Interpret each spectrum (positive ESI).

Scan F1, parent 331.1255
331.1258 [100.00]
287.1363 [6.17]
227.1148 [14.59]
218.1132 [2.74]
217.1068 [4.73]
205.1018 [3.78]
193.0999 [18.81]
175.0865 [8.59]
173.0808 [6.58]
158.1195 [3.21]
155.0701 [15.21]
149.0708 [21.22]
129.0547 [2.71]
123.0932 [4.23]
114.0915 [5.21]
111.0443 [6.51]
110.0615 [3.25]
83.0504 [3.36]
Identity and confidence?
Neutral losses: CO2 to 287.1363. Ion C15H20N2NaO5+, likely [M+Na]+ of C15H20N2O5; structure open. Another ion of the same compound would help confirm this. Observed at 216 s.

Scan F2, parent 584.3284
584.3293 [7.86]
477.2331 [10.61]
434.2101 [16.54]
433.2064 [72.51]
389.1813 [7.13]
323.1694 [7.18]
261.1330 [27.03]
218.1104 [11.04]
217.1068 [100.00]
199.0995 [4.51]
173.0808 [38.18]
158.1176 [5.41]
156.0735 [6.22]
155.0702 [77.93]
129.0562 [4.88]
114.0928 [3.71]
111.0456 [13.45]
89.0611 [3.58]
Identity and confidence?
Ion C26H50NO13+, likely [M+NH4]+ of C26H46O13; structure open. Observed at 210 s.
Structure candidates for C26H46O13 [M+NH4]+, most likely first: CCOCCOCCOC(=O)CCCCC(=O)OCCOCCOC(=O)CCCCC(=O)OCCOCCO (in silico) (12%); other (88%)

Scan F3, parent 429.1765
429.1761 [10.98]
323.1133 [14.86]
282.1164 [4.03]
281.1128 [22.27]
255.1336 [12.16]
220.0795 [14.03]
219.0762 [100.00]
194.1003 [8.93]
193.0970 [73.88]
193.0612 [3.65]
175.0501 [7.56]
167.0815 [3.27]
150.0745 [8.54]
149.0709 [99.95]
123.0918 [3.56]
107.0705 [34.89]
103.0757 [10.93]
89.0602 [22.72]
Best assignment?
Best ion formula, uncertain: C21H25N4O6+. Observed at 220 s.
Structure candidates for C21H24N4O6 [M+H]+, most likely first: Cc1ccc(NC(=O)Nc2ccc(C)c(NC(=O)OCCOCCO)c2)cc1N=C=O (in silico) (14%); other (86%)

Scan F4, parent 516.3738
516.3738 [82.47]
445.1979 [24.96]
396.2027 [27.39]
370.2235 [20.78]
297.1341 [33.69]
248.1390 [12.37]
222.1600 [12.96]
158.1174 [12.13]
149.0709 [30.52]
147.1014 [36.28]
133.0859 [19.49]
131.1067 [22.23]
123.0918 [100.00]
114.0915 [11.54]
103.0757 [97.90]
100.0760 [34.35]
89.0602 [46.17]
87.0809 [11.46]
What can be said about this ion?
Composition C24H54NO10+; not identified further. Class: Organooxygen compounds. Observed at 215 s.

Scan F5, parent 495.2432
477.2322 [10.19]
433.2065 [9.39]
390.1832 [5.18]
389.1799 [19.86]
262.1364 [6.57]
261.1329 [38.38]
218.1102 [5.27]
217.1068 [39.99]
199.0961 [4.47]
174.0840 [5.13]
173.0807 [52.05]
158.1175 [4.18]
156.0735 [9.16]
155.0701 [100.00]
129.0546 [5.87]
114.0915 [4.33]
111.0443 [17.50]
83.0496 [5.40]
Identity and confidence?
Neutral losses: H2O to 477.2322. Best ion formula, uncertain: C22H39O12+. Another ion of the same compound would help confirm this. Observed at 206 s.

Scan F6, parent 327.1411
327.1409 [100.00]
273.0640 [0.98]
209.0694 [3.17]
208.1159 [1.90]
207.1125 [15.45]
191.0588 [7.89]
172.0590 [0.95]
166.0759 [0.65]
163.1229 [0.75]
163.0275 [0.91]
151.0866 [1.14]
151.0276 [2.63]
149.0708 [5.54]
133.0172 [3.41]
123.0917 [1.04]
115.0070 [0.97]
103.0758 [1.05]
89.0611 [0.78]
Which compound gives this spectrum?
Probably not a sample metabolite as such: calcium adduct ion, CaC14H27N2O2S+. Observed at 209 s.

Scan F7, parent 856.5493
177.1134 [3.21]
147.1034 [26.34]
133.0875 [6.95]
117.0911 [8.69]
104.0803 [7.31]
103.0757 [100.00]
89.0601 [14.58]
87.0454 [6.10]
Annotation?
[M+NH4]+ of C38H78O19; best candidate, uncertain: COCCOCCOCCOCCOCCOCCOCCOCCOCCOCCOCCOCCOCCOCCOCCOCCOCCOCCOC. Class: Organooxygen compounds. Observed at 212 s.
Structure candidates for C38H78O19 [M+NH4]+, most likely first: COCCOCCOCCOCCOCCOCCOCCOCCOCCOCCOCCOCCOCCOCCOCCOCCOCCOCCOC (66%); other (34%)

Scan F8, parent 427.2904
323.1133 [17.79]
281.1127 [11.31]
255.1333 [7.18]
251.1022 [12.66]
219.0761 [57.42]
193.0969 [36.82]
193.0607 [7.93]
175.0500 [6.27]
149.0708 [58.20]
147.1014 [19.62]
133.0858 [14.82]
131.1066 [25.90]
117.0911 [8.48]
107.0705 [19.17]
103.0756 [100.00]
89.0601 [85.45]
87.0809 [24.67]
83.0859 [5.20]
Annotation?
Best ion formula, uncertain: C20H43O9+. Observed at 212 s.

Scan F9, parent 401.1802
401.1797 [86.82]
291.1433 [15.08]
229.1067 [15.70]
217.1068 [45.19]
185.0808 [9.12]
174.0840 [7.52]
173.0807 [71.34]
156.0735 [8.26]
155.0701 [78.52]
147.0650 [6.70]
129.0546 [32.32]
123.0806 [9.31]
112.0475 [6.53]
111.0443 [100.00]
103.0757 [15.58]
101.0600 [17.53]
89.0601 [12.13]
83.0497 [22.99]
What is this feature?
Probably not a sample metabolite as such: magnesium adduct ion, MgC13H33N2O8S+. Observed at 210 s.

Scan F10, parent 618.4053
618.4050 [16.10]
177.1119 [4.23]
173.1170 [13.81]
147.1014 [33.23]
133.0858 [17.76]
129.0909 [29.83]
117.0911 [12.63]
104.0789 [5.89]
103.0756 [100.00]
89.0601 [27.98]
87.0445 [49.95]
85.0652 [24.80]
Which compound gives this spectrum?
[M+NH4]+ of C28H56O13; best candidate, uncertain: C=CCOCCOCCOCCOCCOCCOCCOCCOCCOCCOCCOCCOCCOC. Class: Organooxygen compounds. Observed at 217 s.
Structure candidates for C28H56O13 [M+NH4]+, most likely first: C=CCOCCOCCOCCOCCOCCOCCOCCOCCOCCOCCOCCOCCOC (58%); COCCOCCOCCOCCOCCOCCOCCOCCOCCOCCOCCOC1CCCCO1 (5%); C=COCCCOCCOCCOCCOCCOCCOCCOCCOCCOCCOCCOCCOC (3%); other (34%)

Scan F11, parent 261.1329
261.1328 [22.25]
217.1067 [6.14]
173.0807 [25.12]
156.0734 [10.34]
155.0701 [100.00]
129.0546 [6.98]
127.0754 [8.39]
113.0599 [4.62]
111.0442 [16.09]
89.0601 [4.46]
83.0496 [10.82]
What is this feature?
Probably not a sample metabolite as such: magnesium adduct ion, MgC12H19N3O2+. Observed at 207 s.

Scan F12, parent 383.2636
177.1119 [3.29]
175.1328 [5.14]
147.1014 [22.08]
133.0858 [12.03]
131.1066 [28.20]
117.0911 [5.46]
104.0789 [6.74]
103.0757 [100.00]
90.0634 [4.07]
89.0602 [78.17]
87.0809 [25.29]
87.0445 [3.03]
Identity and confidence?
[M+H]+ of C18H38O8; best candidate, uncertain: CCCOCCOCCOCCOCCOCCOCCOCCOC. Class: Organooxygen compounds. Observed at 206 s.
Structure candidates for C18H38O8 [M+H]+, most likely first: CCCOCCOCCOCCOCCOCCOCCOCCOC (52%); COCCOCCOCCOCCOCCOCCOCCOC(C)C (13%); other (35%)

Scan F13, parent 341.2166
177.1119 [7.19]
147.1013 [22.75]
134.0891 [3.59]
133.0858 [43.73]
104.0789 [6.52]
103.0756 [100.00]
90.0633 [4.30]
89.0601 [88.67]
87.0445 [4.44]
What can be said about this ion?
[M+H]+ of C15H32O8; a weak lead is COCCOCCOCCOCCOCCOCCOCCO or something close to it. Class: Organooxygen compounds. Observed at 218 s.
Structure candidates for C15H32O8 [M+H]+, most likely first: COCCOCCOCCOCCOCCOCCOCCO (50%); other (50%)

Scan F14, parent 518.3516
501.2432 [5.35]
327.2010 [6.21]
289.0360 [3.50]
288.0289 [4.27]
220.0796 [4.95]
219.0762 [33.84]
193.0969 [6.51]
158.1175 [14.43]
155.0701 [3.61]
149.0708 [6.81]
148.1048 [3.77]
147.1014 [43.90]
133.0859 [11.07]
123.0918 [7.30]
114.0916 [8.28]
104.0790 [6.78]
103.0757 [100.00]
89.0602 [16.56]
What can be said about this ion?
Best ion formula, uncertain: C23H52NO11+. Observed at 209 s.

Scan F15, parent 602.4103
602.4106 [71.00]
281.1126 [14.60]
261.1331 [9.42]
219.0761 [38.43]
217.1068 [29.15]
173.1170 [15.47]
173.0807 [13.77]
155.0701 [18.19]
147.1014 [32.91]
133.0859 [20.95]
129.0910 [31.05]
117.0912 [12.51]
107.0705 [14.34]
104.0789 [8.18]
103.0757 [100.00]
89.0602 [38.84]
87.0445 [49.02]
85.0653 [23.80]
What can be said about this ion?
Best ion formula, uncertain: C28H60NO12+. Observed at 214 s.

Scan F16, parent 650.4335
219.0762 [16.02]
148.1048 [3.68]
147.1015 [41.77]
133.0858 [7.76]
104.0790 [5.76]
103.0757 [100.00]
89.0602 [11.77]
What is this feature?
Ion C29H64NO14+, likely [M+NH4]+ of C29H60O14; structure open. Class: Organooxygen compounds. Observed at 220 s.
Structure candidates for C29H60O14 [M+NH4]+, most likely first: CCOCCOCCOCCOCCOCCOCCOCCOCCOCCOCCOCCOCCOCCOC (23%); other (77%)

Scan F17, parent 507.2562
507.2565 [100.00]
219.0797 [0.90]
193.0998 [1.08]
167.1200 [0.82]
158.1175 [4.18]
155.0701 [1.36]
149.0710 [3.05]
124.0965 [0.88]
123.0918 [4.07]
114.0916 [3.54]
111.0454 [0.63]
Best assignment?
Composition C22H44KO10+; not identified further. Another ion of the same compound would help confirm this. Observed at 207 s.

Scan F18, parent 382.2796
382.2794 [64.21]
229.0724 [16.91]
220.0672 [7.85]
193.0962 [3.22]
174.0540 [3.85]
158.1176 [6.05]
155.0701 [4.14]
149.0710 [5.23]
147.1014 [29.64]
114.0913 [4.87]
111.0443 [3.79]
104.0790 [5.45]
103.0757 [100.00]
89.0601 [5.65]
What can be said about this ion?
Best ion formula, uncertain: C18H40NO7+. This scan alone may not settle the call. Observed at 213 s.

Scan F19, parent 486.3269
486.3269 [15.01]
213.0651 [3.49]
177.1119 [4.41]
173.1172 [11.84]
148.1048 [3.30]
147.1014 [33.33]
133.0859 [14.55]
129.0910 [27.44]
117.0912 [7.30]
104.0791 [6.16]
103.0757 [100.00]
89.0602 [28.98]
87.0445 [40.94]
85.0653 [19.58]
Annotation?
[M+NH4]+ of C22H44O10; best candidate, uncertain: C=CCOCCOCCOCCOCCOCCOCCOCCOCCOCCOC. Class: Organooxygen compounds. Observed at 211 s.
Structure candidates for C22H44O10 [M+NH4]+, most likely first: C=CCOCCOCCOCCOCCOCCOCCOCCOCCOCCOC (61%); other (39%)

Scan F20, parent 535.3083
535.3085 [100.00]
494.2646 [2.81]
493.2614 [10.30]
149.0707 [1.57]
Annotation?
Neutral losses: C3H6 to 493.2614. [M+Na]+ of C24H48O11; best candidate, uncertain: C=CCOCCOCCOCCOCCOCCOCCOCCOCCOCCOCCOC. This scan alone may not settle the call. Observed at 210 s.
Structure candidates for C24H48O11 [M+Na]+, most likely first: C=CCOCCOCCOCCOCCOCCOCCOCCOCCOCCOCCOC (52%); other (48%)

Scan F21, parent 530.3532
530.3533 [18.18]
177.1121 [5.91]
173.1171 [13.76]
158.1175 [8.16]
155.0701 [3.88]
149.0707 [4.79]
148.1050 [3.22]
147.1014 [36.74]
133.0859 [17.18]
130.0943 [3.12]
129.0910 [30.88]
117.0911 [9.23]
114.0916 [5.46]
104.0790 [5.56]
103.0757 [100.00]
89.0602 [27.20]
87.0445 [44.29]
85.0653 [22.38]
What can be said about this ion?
[M+NH4]+ of C24H48O11; best candidate, uncertain: C=CCOCCOCCOCCOCCOCCOCCOCCOCCOCCOCCOC. Observed at 214 s.
Structure candidates for C24H48O11 [M+NH4]+, most likely first: C=CCOCCOCCOCCOCCOCCOCCOCCOCCOCCOCCOC (52%); C=COCCCOCCOCCOCCOCCOCCOCCOCCOCCOCCOC (3%); other (45%)

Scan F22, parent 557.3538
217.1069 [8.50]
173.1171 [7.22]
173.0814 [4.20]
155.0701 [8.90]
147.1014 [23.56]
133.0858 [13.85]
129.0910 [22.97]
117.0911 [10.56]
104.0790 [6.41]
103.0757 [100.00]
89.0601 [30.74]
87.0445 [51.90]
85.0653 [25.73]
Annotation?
[M+H]+ of C26H52O12; best candidate, uncertain: C=CCOCCOCCOCCOCCOCCOCCOCCOCCOCCOCCOCCOC. Class: Organooxygen compounds. Observed at 213 s.
Structure candidates for C26H52O12 [M+H]+, most likely first: C=CCOCCOCCOCCOCCOCCOCCOCCOCCOCCOCCOCCOC (61%); COCCOCCOCCOCCOCCOCCOCCOCCOCCOCCOC1CCCCO1 (6%); C=COCCCOCCOCCOCCOCCOCCOCCOCCOCCOCCOCCOC (3%); other (30%)

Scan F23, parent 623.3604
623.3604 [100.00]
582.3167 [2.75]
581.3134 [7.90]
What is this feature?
Neutral losses: C3H6 to 581.3134. [M+Na]+ of C28H56O13; best candidate, uncertain: C=CCOCCOCCOCCOCCOCCOCCOCCOCCOCCOCCOCCOCCOC. Class: Organooxygen compounds. Another ion of the same compound would help confirm this. Observed at 217 s.

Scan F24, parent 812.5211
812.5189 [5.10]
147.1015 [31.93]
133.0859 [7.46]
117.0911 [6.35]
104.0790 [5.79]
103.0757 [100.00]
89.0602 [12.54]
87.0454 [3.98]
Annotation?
[M+NH4]+ of C36H74O18; best candidate, uncertain: COCCOCCOCCOCCOCCOCCOCCOCCOCCOCCOCCOCCOCCOCCOCCOCCOCCOC. Class: Organooxygen compounds. Observed at 207 s.
Structure candidates for C36H74O18 [M+NH4]+, most likely first: COCCOCCOCCOCCOCCOCCOCCOCCOCCOCCOCCOCCOCCOCCOCCOCCOCCOC (58%); COCCOCCOCCOCCOCCOCC(COCCOCCOCCOCCOCCOC)OCCOCCOCCOCCOCCOC (5%); other (37%)

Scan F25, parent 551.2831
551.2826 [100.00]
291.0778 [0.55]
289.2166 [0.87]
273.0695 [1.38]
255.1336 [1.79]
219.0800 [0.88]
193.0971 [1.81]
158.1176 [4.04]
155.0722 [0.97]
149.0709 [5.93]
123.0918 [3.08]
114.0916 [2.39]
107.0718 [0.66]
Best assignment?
Composition C24H48KO11+; not identified further. Another ion of the same compound would help confirm this. Observed at 210 s.

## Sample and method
Organism or sample type: Homo sapiens
MS platform: Q Exactive
Preparation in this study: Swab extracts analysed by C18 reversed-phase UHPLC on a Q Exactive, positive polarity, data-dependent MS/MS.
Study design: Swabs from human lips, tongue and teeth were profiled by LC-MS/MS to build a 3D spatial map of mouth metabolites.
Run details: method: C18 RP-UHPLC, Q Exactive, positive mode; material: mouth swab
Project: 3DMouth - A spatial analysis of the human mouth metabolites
Keywords: Human, Swab, Mouth, Teeth
Accession: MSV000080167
